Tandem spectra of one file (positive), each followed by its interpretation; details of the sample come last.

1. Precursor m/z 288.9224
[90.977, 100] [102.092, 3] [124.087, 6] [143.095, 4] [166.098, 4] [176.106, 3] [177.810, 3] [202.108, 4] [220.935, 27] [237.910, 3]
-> Likely inorganic or metal-containing ion. Retention 3.5 min.

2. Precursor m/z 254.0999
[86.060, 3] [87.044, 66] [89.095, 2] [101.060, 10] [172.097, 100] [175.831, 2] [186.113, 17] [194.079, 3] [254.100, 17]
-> Peaks explained: 186.113 C9H16NO3+, 172.097 C8H14NO3+, 101.060 C5H9O2+, 87.044 C4H7O2+. [M+Na]+ of C10H17NO5; best candidate, uncertain: 2-[acetyl(2-acetyloxyethyl)amino]ethyl acetate, CC(=O)OCCN(CCOC(C)=O)C(C)=O. Class: Carboxylic acids and derivatives. Retention 3.5 min.
Chance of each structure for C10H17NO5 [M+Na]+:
  2-[acetyl(2-acetyloxyethyl)amino]ethyl acetate, CC(=O)OCCN(CCOC(C)=O)C(C)=O: 0.65
  something else: 0.35

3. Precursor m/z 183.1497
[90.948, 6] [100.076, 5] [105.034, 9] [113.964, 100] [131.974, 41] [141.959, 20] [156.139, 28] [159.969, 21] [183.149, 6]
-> Mass differences fit HCN to 156.139. Ion formula C10H19N2O+; adduct and structure open. This scan alone may not settle the call. Some main peaks are unassigned, so the spectrum may be mixed. Retention 3.6 min.

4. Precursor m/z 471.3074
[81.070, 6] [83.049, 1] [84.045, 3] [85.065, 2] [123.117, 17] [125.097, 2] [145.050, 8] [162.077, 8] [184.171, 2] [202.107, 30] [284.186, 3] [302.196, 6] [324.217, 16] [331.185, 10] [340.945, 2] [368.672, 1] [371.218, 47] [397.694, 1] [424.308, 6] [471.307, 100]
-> Assigned ions: 371.218 C18H31N2O6+, 331.185 C15H27N2O6+, 324.217 C18H30NO4+, 202.107 C9H16NO4+, 162.077 C6H12NO4+, 123.117 C9H15+. Best ion formula, uncertain: C24H43N2O7+. Retention 3.7 min.

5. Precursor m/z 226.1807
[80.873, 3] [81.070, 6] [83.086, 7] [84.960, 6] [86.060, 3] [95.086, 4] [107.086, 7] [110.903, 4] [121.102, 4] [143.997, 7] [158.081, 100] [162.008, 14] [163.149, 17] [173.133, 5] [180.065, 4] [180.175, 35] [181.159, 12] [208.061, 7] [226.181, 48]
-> Mass differences fit CH3NO to 181.159, CH2O2 to 180.175. Ion formula C13H24NO2+; adduct and structure open. This scan alone may not settle the call. Some main peaks are unassigned, so the spectrum may be mixed. Retention 3.7 min.

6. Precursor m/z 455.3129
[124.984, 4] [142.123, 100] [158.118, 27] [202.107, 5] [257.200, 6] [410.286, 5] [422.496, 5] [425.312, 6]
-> Ranked ion formulas (unconfirmed): C24H43N2O6+ (78% of fragment height). Retention 3.9 min.

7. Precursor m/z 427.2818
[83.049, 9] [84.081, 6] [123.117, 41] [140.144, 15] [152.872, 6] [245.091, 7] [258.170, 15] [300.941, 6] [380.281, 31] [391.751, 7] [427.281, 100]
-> Best ion formula, uncertain: C22H39N2O6+. Retention 3.9 min.

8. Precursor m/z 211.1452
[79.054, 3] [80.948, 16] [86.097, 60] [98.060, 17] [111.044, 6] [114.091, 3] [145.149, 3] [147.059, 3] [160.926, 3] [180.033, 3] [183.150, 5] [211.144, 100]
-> Peaks explained: 183.150 C10H19N2O+, 111.044 C6H7O2+, 98.060 C5H8NO+, 86.097 C5H12N+. [M+H]+ of C11H18N2O2; a weak lead is Cyclo(proline-leucine), CC(C)CC1NC(=O)C2CCCN2C1=O or something close to it. Class: Carboxylic acids and derivatives. Retention 3.9 min.
Chance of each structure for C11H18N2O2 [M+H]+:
  Cyclo(proline-leucine), CC(C)CC1NC(=O)C2CCCN2C1=O: 0.43
  something else: 0.57

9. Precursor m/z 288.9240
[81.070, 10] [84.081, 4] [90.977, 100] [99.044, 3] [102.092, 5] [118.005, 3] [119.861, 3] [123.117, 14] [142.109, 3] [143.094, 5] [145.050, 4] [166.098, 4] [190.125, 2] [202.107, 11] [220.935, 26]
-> Likely inorganic or metal-containing ion. This scan alone may not settle the call. Retention 3.9 min.

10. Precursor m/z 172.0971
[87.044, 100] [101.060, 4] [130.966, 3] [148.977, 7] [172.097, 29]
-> Ion formula C8H14NO3+; adduct and structure open. This scan alone may not settle the call. Retention 4.0 min.

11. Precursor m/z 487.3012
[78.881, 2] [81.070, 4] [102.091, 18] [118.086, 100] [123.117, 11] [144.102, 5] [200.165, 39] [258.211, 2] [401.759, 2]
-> Low-mass fragments fit 123.117 C9H15+, 118.086 C5H12NO2+. Ranked ion formulas (unconfirmed): C24H43N2O8+ (86% of fragment height). Retention 4.0 min.

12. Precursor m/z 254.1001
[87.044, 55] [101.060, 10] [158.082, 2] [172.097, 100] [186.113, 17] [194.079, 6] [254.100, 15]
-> [M+Na]+ of C10H17NO5; best candidate, uncertain: 2-[acetyl(2-acetyloxyethyl)amino]ethyl acetate, CC(=O)OCCN(CCOC(C)=O)C(C)=O. Class: Carboxylic acids and derivatives. Retention 4.1 min.
Chance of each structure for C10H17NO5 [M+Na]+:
  2-[acetyl(2-acetyloxyethyl)amino]ethyl acetate, CC(=O)OCCN(CCOC(C)=O)C(C)=O: 0.65
  something else: 0.35

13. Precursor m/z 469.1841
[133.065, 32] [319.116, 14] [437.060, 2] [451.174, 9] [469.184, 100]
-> Mass differences fit H2O to 451.174. Ion formula C24H30NaO8+; adduct and structure open. This scan alone may not settle the call. Retention 4.2 min.

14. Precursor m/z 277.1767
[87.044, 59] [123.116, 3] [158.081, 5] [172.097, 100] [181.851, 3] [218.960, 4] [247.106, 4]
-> Main product ions: 172.097 C8H14NO3+, 158.081 C7H12NO3+, 87.044 C4H7O2+. Best ion formula, uncertain: C12H25N2O5+. Retention 4.2 min.

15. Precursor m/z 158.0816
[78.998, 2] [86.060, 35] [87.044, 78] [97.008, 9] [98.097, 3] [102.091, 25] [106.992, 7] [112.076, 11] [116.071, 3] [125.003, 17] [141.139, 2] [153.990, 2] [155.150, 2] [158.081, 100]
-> Mass differences fit CH2O2 to 112.076. Fragment formulas: 102.091 C5H12NO+, 87.044 C4H7O2+, 86.060 C4H8NO+. Best ion formula, uncertain: C7H12NO3+. Retention 4.2 min.

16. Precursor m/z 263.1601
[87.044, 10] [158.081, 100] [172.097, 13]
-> Mass differences fit C3H9NO2 to 172.097. Best ion formula, uncertain: C11H23N2O5+. Retention 4.2 min.
Chance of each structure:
  NCCOCCOCCNC(=O)CCCC(=O)O as [M+H]+: 0.06
  2-(butanoylamino)-5-ethoxy-5-oxopentanoic acid, CCCC(=O)NC(CCC(=O)OCC)C(=O)O as [M+NH4]+: 0.06
  something else: 0.88

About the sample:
Mass spectrometer: Q-Exactive
Run type: blank
Project: Corn Time Laps II
